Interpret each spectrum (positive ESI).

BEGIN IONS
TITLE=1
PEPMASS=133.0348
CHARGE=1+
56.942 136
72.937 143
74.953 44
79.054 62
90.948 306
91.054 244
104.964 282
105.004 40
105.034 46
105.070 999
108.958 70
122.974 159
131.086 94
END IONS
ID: Formula: undetermined. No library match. Observed at 563 s.

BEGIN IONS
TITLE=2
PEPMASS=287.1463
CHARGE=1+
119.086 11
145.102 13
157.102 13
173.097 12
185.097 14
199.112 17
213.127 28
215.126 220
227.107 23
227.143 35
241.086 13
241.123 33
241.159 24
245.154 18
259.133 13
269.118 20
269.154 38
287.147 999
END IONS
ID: Low-mass fragments fit 157.102 C12H13+, 145.102 C11H13+, 119.086 C9H11+. Formula: undetermined. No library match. Observed at 838 s.

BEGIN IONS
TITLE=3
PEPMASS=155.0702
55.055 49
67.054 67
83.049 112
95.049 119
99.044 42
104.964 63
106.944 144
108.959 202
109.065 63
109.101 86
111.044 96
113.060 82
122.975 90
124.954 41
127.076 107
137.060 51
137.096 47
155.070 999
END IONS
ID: Composition C8H11O3+; not identified further. This scan alone may not settle the call. Estimated probability 0.94. Observed at 826 s.
Peak assignments: 55.055 C4H7+ loss of C4H4O3 | 67.054 C5H7+ loss of C3H4O3 | 83.049 C5H7O+ loss of C3H4O2 | 95.049 C6H7O+ loss of C2H4O2 | 99.044 C5H7O2+ loss of C3H4O | 109.065 C7H9O+ loss of CH2O2 | 111.044 C6H7O2+ loss of C2H4O | 113.060 C6H9O2+ loss of C2H2O | 127.076 C7H11O2+ loss of CO | 137.060 C8H9O2+ loss of H2O | 155.070 precursor

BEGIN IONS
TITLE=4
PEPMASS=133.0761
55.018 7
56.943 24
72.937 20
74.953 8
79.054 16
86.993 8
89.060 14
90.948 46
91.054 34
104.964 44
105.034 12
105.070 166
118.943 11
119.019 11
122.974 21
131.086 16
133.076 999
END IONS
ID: Composition C8H9N2+; not identified further. Observed at 583 s.

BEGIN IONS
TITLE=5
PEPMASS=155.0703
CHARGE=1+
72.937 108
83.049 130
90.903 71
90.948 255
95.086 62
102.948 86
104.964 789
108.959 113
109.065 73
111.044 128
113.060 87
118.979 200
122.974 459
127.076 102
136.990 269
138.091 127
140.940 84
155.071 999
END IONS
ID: Composition C8H11O3+; not identified further. Possibly formed in the source. Observed at 492 s.

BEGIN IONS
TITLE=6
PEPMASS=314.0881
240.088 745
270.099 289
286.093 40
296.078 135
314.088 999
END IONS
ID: C14H12N5O4+; most likely C14H11N5O4 as [M+H]+. No structure assigned. Estimated probability 0.71. Observed at 834 s.
Peak assignments: 240.088 C12H10N5O+ loss of C2H2O3 | 270.099 C13H12N5O2+ loss of CO2 | 286.093 C13H12N5O3+ loss of CO | 296.078 C14H10N5O3+ loss of H2O | 314.088 precursor

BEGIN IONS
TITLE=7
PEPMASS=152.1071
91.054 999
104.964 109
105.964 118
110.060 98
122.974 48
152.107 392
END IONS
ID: Ion formula probably C9H14NO+. This spectrum alone may not be enough to confirm it. Estimated probability 0.84. Observed at 497 s.
Peak assignments: 91.054 C7H7+ loss of C2H7NO | 110.060 C6H8NO+ loss of C3H6 | 152.107 precursor

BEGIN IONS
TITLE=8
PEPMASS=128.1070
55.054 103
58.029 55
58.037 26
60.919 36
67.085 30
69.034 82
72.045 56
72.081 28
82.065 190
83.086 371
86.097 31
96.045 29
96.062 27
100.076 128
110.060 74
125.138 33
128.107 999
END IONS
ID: C7H14NO+; most likely C7H13NO as [M+H]+. No structure assigned. Estimated probability 0.81. Observed at 569 s.
Peak assignments: 55.054 C4H7+ loss of C3H7NO | 58.029 C2H4NO+ loss of C5H10 | 69.034 C4H5O+ loss of C3H9N | 72.045 C3H6NO+ loss of C4H8 | 72.081 C4H10N+ loss of C3H4O | 82.065 C5H8N+ loss of C2H6O | 83.086 C6H11+ loss of CH3NO | 86.097 C5H12N+ loss of C2H2O | 100.076 C5H10NO+ loss of C2H4 | 128.107 precursor

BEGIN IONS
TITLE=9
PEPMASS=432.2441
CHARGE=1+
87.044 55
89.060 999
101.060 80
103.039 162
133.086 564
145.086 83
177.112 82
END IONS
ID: Ion formula probably C17H38NO11+. Estimated probability 0.69. Observed at 677 s.
Peak assignments: 87.044 C4H7O2+ | 89.060 C4H9O2+ | 101.060 C5H9O2+ | 103.039 C4H7O3+ | 133.086 C6H13O3+ | 145.086 C7H13O3+ | 177.112 C8H17O4+
Ranked candidates for C17H34O11 [M+NH4]+: O=C(O)OCCOCCOCCOCCOCCOCCOCCOCCO, p=0.49 | none of these, p=0.51

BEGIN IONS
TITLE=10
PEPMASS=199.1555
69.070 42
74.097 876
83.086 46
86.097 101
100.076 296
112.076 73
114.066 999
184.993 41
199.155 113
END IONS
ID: C9H19N4O+; most likely C9H18N4O as [M+H]+. No structure assigned. Estimated probability 0.80. Observed at 539 s.
Peak assignments: 69.070 C5H9+ loss of C4H10N4O | 74.097 C4H12N+ loss of C5H7N3O | 83.086 C6H11+ loss of C3H8N4O | 86.097 C5H12N+ loss of C4H7N3O | 100.076 C5H10NO+ loss of C4H9N3 | 112.076 C6H10NO+ loss of C3H9N3 | 114.066 C4H8N3O+ loss of C5H11N | 199.155 precursor

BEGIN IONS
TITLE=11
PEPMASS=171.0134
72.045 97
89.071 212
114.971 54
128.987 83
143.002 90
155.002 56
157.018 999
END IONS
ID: Formula: undetermined. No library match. Observed at 481 s.

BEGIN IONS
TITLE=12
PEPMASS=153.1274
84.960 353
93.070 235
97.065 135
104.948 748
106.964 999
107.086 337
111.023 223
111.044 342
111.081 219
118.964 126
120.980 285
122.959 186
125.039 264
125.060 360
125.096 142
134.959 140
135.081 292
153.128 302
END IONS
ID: Composition C10H17O+; not identified further. Much of the strong signal is not assigned to this ion. Observed at 733 s.

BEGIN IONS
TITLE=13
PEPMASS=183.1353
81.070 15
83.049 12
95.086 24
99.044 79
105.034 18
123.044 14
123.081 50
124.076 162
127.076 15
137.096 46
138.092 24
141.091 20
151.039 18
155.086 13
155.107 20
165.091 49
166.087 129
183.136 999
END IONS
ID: Low-mass fragments fit 138.092 C8H12NO+, 137.096 C9H13O+, 124.076 C7H10NO+, 123.081 C8H11O+. Formula: undetermined. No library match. Observed at 655 s.

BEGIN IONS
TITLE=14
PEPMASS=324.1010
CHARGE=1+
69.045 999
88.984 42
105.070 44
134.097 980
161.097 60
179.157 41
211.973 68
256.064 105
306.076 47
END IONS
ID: Tentatively Metazachlor ESA, Cc1cccc(C)c1N(Cn1cccn1)C(=O)CS(=O)(=O)O (C14H17N3O4S, [M+H]+). Class: Benzene and substituted derivatives. Estimated probability 0.67. Observed at 803 s.
Peak assignments: 69.045 C3H5N2+ | 105.070 C8H9+ | 134.097 C9H12N+ loss of C5H6N2O4S | 161.097 C11H13O+ loss of C3H5N3O3S | 256.064 C11H14NO4S+ loss of C3H4N2
Ranked candidates for C14H17N3O4S [M+H]+: Metazachlor ESA, Cc1cccc(C)c1N(Cn1cccn1)C(=O)CS(=O)(=O)O, p=0.67 | none of these, p=0.33

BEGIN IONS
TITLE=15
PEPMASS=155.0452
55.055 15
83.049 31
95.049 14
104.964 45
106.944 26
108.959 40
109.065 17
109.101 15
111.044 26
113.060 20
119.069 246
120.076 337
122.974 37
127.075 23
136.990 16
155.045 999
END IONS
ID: Composition C8H9ClN+; not identified further. What was isolated is the M+1 isotope of that ion. Observed at 694 s.

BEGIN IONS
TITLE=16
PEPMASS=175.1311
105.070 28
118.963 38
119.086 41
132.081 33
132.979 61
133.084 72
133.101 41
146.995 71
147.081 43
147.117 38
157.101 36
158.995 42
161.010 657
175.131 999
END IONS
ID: Composition C12H16N+; not identified further. What was isolated is the M+1 isotope of that ion. Observed at 753 s.

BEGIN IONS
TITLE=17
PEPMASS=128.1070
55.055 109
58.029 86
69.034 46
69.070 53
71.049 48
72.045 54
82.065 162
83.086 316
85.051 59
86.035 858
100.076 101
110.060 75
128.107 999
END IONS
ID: Composition C7H14NO+; not identified further. Observed at 538 s.

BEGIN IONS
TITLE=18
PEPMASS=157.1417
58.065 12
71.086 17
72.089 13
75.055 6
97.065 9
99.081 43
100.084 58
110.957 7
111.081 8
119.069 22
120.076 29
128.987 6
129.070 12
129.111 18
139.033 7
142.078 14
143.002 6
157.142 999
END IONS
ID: Ion formula probably C9H18NO+. What was isolated is the M+1 isotope of that ion. Observed at 696 s.

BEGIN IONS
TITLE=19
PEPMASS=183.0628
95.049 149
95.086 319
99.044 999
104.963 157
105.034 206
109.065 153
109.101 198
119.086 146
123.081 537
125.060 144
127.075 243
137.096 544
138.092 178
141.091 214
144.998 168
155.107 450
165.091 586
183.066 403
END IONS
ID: Low-mass fragments fit 99.044 C5H7O2+. Formula: undetermined. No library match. Observed at 632 s.

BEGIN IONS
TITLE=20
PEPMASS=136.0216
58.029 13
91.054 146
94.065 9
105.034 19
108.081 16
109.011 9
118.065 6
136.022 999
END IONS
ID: Ion formula probably C7H6NS+. Observed at 683 s.

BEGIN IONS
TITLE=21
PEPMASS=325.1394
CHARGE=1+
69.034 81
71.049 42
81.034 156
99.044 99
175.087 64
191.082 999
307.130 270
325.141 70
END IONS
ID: Likely Quinoxalinedione + 2Methyl +, Cc1cc2[nH]c(=O)c(=O)n(CC(O)C(O)C(O)CO)c2cc1C (C15H20N2O6, [M+H]+). Estimated probability 0.84. Observed at 752 s.
Peak assignments: 69.034 C4H5O+ | 71.049 C4H7O+ | 81.034 C5H5O+ | 99.044 C5H7O2+ | 175.087 C10H11N2O+ loss of C5H10O5 | 191.082 C10H11N2O2+ loss of C5H10O4 | 307.130 C15H19N2O5+ loss of H2O | 325.141 precursor
Ranked candidates for C15H20N2O6 [M+H]+: Quinoxalinedione + 2Methyl +, Cc1cc2[nH]c(=O)c(=O)n(CC(O)C(O)C(O)CO)c2cc1C, p=0.84 | none of these, p=0.16

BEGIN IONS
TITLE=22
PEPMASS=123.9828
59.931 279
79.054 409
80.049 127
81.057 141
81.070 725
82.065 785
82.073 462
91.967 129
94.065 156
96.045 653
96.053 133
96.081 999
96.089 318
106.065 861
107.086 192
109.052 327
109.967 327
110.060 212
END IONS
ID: Formula: undetermined. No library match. Observed at 731 s.

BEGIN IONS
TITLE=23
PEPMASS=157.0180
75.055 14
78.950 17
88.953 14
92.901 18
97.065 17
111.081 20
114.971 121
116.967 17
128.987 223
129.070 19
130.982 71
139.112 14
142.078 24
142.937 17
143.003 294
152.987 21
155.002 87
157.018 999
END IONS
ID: Mass differences fit C2H4 to 128.987, C3H6 to 114.971. Formula: undetermined. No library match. Observed at 497 s.

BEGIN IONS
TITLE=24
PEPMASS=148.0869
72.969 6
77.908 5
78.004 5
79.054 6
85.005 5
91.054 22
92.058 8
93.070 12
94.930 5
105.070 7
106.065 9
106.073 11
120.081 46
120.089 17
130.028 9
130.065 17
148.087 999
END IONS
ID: C8H10N3+; most likely C8H9N3 as [M+H]+. No structure assigned. Observed at 858 s.

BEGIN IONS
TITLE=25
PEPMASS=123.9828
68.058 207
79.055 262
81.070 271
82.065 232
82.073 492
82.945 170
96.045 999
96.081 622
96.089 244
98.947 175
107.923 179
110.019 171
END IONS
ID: Formula: undetermined. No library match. Observed at 464 s.

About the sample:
MS platform: Q Exactive HF
Sample metadata: material: river surface water; method: LC-HRMS Q Exactive HF, positive mode; setting: river, Luxembourg monitoring; extract: solid-phase extraction (HLB disk), acetonitrile/water 10:90
Project: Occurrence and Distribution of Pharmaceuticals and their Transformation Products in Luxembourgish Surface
